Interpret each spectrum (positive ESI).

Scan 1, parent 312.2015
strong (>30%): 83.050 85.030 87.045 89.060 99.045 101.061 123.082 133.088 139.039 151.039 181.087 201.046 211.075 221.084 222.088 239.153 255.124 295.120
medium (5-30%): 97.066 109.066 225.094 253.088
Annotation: Ion formula C13H30NO7+; adduct and structure open. This scan alone may not settle the call. RT 105 s.

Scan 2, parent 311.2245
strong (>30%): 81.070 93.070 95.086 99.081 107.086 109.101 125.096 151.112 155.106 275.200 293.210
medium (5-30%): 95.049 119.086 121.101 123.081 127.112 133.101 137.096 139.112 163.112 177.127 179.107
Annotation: Low-mass fragments fit 119.086 C9H11+, 109.101 C8H13+, 107.086 C8H11+, 99.081 C6H11O+, 95.086 C7H11+, 95.049 C6H7O+, 93.070 C7H9+, 81.070 C6H9+. No formula scored well. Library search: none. RT 253 s.

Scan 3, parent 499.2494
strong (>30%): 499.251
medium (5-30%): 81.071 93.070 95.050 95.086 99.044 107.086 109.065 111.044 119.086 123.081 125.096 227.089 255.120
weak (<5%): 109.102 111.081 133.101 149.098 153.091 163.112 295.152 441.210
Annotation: Ion C23H40NaO10+, likely [M+Na]+ of C23H40O10; structure open. Another ion of the same compound would help confirm this. (p = 0.80). RT 252 s.
Peak assignments: 499.251 C23H40NaO10+ precursor; 441.210 C20H34NaO9+ (loss of C3H6O); 295.152 C14H24NaO5+; 255.120 C11H20NaO5+; 227.089 C9H16NaO5+; 163.112 C11H15O+; 119.086 C9H11+; 111.081 C7H11O+; 111.044 C6H7O2+; 109.102 C8H13+; 109.065 C7H9O+; 107.086 C8H11+; 99.044 C5H7O2+; 95.086 C7H11+; 95.050 C6H7O+; 93.070 C7H9+

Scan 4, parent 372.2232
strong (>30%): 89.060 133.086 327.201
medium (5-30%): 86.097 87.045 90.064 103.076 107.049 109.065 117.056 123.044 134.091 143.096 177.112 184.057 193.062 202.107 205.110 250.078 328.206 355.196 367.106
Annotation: Best ion formula, uncertain: C15H34NO9+. (p = 0.67). RT 133 s.
Chance of each structure for C15H30O9 [M+NH4]+: O=C(O)CCOCCOCCOCCOCCOCCOCCO 0.19; O=COCCOCCOCCOCCOCCOCCOCCO (in silico) 0.05; not listed 0.76
Peak assignments: 355.196 C15H31O9+ (loss of NH3); 327.201 C14H31O8+ (loss of CH3NO); 202.107 C9H16NO4+; 177.112 C8H17O4+; 123.044 C7H7O2+; 109.065 C7H9O+; 107.049 C7H7O+; 103.076 C5H11O2+; 89.060 C4H9O2+; 87.045 C4H7O2+

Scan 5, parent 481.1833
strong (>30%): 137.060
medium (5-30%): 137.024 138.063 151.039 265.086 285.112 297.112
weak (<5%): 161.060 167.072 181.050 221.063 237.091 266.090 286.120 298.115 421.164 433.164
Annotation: Ion C27H29O8+, likely [M+H]+ of C27H28O8; structure open. (p = 0.76). RT 165 s.
Peak assignments: 297.112 C18H17O4+; 285.112 C17H17O4+; 265.086 C17H13O3+; 181.050 C9H9O4+; 151.039 C8H7O3+; 137.060 C8H9O2+; 137.024 C7H5O3+

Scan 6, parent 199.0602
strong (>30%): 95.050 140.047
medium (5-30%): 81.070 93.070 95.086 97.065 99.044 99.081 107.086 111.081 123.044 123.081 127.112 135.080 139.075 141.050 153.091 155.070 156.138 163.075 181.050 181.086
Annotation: Tentatively Syringic acid, COc1cc(C(=O)O)cc(OC)c1O or a related isomer (C9H10O5, [M+H]+). Class: Benzene and substituted derivatives. (p = 0.52). RT 119 s.
Chance of each structure for C9H10O5 [M+H]+: Syringic acid, COc1cc(C(=O)O)cc(OC)c1O 0.33; 3-Hydroxy-4,5-dimethoxybenzoic acid, COc1cc(C(=O)O)cc(O)c1OC 0.16; not listed 0.51
Peak assignments: 181.050 C9H9O4+ (loss of H2O); 155.070 C8H11O3+ (loss of CO2); 140.047 C7H8O3+•; 123.044 C7H7O2+ (loss of C2H4O3); 111.081 C7H11O+ (loss of C2O4); 99.081 C6H11O+ (loss of C3O4); 99.044 C5H7O2+; 97.065 C6H9O+; 95.050 C6H7O+; 93.070 C7H9+; 81.070 C6H9+

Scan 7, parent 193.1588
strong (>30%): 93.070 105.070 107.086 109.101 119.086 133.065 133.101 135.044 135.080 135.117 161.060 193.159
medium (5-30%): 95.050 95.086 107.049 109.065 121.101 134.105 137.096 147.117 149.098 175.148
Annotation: Ion formula C13H21O+; adduct and structure open. (p = 1.00). RT 168 s.
Peak assignments: 193.159 C13H21O+ precursor; 175.148 C13H19+ (loss of H2O); 147.117 C11H15+ (loss of C2H6O); 137.096 C9H13O+ (loss of C4H8); 135.117 C10H15+ (loss of C3H6O); 119.086 C9H11+ (loss of C4H10O); 109.101 C8H13+ (loss of C5H8O); 109.065 C7H9O+ (loss of C6H12); 107.086 C8H11+ (loss of C5H10O); 107.049 C7H7O+ (loss of C6H14); 105.070 C8H9+ (loss of C5H12O); 95.086 C7H11+ (loss of C6H10O); 95.050 C6H7O+ (loss of C7H14); 93.070 C7H9+

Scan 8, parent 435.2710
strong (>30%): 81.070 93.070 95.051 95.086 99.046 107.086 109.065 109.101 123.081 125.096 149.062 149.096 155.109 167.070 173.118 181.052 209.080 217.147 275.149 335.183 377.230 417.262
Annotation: Neutral losses: H2O to 417.262. Low-mass fragments fit 173.118 C9H17O3+, 109.101 C8H13+, 109.065 C7H9O+, 107.086 C8H11+, 95.086 C7H11+, 93.070 C7H9+, 81.070 C6H9+. No formula scored well. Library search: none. RT 216 s.

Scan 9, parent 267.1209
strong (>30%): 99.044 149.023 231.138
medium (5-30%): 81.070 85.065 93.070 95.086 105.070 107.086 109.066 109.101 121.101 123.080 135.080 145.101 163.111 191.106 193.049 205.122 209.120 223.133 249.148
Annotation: Best ion formula, uncertain: C12H20NaO5+. Another ion of the same compound would help confirm this. (p = 0.50). RT 249 s.
Peak assignments: 191.106 C12H15O2+ (loss of H5NaO3); 163.111 C11H15O+; 145.101 C11H13+; 109.101 C8H13+; 107.086 C8H11+; 105.070 C8H9+; 99.044 C5H7O2+; 95.086 C7H11+; 93.070 C7H9+; 85.065 C5H9O+; 81.070 C6H9+

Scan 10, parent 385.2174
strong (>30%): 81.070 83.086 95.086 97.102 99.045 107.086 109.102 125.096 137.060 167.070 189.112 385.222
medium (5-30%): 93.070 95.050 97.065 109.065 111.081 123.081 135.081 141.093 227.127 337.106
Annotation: Low-mass fragments fit 111.081 C7H11O+, 109.102 C8H13+, 109.065 C7H9O+, 107.086 C8H11+, 99.045 C5H7O2+, 97.102 C7H13+, 97.065 C6H9O+, 95.086 C7H11+, 95.050 C6H7O+, 93.070 C7H9+, 83.086 C6H11+, 81.070 C6H9+. Tentative formulas, best first: C15H33N2O9+ (96% of fragment height). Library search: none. RT 236 s.

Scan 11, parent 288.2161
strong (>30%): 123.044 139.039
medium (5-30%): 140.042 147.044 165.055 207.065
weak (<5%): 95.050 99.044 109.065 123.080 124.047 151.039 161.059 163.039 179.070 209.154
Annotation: Best ion formula, uncertain: C15H30NO4+. Another ion of the same compound would help confirm this. (p = 0.56). RT 120 s.
Peak assignments: 139.039 C7H7O3+; 123.044 C7H7O2+

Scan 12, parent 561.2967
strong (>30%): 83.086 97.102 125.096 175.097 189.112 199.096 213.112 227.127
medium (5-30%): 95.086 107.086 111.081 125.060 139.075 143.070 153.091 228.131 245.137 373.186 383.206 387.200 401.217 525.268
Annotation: Low-mass fragments fit 143.070 C7H11O3+, 125.060 C7H9O2+, 111.081 C7H11O+, 107.086 C8H11+, 97.102 C7H13+, 95.086 C7H11+, 83.086 C6H11+. No formula scored well. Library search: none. RT 265 s.

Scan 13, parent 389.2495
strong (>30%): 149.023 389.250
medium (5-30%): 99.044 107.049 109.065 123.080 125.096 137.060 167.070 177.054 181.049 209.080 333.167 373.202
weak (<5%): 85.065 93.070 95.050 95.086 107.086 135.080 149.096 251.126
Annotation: Low-mass fragments fit 109.065 C7H9O+, 107.086 C8H11+, 107.049 C7H7O+, 99.044 C5H7O2+, 95.086 C7H11+, 95.050 C6H7O+, 93.070 C7H9+, 85.065 C5H9O+. No formula scored well. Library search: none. RT 197 s.

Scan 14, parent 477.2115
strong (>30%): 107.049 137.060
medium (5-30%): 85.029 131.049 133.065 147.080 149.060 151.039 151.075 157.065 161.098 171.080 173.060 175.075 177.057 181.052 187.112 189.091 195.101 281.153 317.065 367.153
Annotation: Ion C25H33O9+, likely [M+H]+ of C25H32O9; structure open. (p = 0.81). RT 170 s.
Peak assignments: 367.153 C22H23O5+; 317.065 C16H13O7+; 281.153 C19H21O2+; 195.101 C11H15O3+; 189.091 C12H13O2+; 187.112 C13H15O+; 175.075 C11H11O2+; 173.060 C11H9O2+; 171.080 C12H11O+; 157.065 C11H9O+; 151.075 C9H11O2+; 151.039 C8H7O3+; 149.060 C9H9O2+; 147.080 C10H11O+; 137.060 C8H9O2+; 133.065 C9H9O+; 131.049 C9H7O+; 107.049 C7H7O+; 85.029 C4H5O2+

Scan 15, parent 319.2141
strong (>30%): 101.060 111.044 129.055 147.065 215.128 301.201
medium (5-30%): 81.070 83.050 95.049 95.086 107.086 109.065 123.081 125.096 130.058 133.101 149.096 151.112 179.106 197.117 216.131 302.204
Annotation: Low-mass fragments fit 111.044 C6H7O2+, 109.065 C7H9O+, 107.086 C8H11+, 101.060 C5H9O2+, 95.086 C7H11+, 95.049 C6H7O+, 83.050 C5H7O+, 81.070 C6H9+. No formula scored well. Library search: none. RT 227 s.

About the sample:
Listed for the study as a whole: Homo sapiens, environmental samples
Mass spectrometer: Orbitrap (Q-Exactive)
Study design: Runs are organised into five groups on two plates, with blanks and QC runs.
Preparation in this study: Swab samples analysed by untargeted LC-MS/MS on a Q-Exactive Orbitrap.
This injection: material: swab
